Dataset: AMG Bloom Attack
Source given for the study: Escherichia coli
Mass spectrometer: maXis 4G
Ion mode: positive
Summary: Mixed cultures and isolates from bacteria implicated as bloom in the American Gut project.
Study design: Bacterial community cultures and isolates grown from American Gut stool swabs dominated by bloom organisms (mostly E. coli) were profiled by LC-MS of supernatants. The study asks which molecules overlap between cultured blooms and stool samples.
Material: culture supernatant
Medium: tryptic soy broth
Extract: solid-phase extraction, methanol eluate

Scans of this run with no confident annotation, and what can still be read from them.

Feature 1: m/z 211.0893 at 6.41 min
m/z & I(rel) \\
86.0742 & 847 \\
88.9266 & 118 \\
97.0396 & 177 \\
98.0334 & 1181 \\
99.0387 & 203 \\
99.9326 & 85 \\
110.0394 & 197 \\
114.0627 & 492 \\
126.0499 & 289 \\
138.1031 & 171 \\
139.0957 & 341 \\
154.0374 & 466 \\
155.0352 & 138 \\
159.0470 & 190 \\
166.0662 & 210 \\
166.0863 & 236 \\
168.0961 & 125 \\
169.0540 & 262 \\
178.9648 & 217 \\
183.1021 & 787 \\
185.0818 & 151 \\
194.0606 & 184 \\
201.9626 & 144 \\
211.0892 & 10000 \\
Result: Precursor loses CH3NO to 166.0662. Small ions: 98.0334 C3H4N3O+, 97.0396 C4H5N2O+.

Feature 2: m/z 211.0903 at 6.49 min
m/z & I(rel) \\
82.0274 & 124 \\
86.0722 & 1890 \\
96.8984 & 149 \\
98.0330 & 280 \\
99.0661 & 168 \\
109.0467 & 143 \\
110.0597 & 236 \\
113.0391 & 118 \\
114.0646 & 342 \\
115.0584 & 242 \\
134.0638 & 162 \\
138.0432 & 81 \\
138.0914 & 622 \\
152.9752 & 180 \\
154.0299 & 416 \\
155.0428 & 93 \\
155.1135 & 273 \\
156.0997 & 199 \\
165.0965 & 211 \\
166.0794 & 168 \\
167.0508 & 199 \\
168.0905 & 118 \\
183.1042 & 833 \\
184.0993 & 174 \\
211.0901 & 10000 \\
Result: Small ions: 114.0646 C4H8N3O+, 98.0330 C3H4N3O+.

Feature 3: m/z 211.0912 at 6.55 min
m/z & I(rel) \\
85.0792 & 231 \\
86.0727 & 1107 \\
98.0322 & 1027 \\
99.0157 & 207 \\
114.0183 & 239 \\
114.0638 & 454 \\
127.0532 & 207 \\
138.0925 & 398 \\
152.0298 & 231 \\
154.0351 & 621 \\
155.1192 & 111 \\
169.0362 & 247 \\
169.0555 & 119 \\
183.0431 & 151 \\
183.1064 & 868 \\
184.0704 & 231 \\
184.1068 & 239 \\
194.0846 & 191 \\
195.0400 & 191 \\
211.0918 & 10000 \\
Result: Small ions: 138.0925 C8H12NO+.

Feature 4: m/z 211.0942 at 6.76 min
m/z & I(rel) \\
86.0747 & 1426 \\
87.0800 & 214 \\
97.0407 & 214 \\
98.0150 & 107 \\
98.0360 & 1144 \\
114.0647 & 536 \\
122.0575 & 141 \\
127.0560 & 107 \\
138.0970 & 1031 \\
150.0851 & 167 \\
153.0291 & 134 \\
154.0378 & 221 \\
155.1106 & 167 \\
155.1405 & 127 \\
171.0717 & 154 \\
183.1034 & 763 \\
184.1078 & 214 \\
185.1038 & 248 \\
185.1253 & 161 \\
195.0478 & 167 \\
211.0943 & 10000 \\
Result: Small ions: 114.0647 C4H8N3O+.

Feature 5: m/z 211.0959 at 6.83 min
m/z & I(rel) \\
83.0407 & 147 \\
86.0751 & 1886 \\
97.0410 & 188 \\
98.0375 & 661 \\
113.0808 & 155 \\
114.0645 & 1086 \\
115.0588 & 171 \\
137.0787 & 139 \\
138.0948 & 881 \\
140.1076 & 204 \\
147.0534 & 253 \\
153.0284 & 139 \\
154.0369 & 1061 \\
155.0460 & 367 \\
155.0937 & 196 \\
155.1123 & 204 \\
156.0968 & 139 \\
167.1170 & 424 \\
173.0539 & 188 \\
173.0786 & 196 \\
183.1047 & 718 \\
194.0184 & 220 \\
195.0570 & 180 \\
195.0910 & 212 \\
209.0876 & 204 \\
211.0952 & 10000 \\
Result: Not annotated.

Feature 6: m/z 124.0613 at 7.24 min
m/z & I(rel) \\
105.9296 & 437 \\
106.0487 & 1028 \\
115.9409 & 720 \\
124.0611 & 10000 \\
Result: Ion formula probably C3H10NO4+. This scan alone may not settle the call.

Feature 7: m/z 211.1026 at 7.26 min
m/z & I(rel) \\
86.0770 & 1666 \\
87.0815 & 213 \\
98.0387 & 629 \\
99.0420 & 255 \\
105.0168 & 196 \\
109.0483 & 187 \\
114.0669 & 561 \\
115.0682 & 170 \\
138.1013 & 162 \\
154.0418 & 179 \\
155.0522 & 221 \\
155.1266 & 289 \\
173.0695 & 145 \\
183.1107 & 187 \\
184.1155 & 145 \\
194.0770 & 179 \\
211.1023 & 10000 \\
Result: Precursor loses NH3 to 194.0770.

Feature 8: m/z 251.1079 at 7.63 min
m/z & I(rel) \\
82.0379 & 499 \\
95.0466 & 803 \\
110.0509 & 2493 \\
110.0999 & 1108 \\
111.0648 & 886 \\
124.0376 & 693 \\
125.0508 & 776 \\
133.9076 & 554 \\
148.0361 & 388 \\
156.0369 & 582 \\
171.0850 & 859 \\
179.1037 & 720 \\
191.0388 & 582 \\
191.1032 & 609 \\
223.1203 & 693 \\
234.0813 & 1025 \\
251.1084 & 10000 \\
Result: Precursor loses NH3 to 234.0813. Small ions: 111.0648 C4H7N4+.

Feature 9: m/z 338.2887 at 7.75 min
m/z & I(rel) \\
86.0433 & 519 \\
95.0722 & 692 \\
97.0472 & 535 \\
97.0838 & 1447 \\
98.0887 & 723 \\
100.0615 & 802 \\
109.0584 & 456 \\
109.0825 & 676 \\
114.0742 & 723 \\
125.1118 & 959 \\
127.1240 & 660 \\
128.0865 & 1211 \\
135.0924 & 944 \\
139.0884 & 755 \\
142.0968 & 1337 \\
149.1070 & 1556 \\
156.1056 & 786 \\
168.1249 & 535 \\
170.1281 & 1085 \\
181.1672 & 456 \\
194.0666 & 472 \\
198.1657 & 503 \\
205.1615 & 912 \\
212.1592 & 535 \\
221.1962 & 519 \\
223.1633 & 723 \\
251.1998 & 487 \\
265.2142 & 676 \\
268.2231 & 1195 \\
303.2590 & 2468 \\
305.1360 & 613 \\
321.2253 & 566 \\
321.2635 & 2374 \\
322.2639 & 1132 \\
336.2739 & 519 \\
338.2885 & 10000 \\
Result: Precursor loses NH3 to 321.2635. Small ions: 127.1240 C7H15N2+.

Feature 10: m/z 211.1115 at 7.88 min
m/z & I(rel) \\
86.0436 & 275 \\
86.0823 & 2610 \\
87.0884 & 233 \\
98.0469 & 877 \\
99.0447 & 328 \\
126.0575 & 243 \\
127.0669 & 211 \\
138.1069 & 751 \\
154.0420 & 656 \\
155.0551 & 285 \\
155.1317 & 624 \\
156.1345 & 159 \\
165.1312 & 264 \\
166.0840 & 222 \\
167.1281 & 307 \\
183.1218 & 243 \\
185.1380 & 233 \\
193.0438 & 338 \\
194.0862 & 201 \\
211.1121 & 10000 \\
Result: Candidate ion formulas, none certain: C7H19N2O3S+ 0.08.

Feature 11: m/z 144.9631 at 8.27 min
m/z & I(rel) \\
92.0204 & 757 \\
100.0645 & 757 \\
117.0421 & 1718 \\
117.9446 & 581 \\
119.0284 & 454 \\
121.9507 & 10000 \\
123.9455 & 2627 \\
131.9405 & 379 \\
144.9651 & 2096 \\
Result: Reads as inorganic or metal-containing ion.

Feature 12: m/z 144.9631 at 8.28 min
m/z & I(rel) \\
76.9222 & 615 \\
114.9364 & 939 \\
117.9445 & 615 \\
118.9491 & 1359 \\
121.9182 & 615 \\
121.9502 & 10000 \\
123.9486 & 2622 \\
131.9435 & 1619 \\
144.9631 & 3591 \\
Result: Reads as inorganic or metal-containing ion.

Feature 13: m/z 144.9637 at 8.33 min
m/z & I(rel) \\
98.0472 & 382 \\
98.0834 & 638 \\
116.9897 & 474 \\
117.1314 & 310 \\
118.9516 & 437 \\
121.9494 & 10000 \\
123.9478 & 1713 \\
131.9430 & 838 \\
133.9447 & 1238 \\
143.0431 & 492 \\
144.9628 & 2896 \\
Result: Reads as inorganic or metal-containing ion.

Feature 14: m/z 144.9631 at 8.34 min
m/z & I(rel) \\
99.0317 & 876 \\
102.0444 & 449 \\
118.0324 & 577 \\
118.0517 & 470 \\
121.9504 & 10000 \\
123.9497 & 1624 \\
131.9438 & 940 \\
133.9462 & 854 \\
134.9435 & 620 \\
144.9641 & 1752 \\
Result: Reads as inorganic or metal-containing ion.

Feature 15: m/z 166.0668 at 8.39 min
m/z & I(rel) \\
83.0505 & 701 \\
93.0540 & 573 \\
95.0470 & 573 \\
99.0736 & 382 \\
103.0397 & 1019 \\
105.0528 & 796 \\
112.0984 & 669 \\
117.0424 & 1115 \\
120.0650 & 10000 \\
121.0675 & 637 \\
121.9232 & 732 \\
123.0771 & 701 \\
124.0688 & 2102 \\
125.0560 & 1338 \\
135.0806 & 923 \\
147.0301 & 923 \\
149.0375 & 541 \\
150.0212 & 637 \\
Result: Small ions: 93.0540 C3H9O3+.

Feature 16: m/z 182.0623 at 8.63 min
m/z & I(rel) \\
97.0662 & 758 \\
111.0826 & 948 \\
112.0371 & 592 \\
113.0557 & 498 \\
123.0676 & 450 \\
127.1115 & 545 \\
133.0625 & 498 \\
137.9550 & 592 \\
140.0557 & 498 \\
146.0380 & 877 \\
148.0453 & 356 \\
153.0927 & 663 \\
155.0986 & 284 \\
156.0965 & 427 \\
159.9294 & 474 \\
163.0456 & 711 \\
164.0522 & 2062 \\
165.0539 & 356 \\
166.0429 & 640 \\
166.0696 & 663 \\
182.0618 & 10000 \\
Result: Precursor loses H2O to 164.0522.
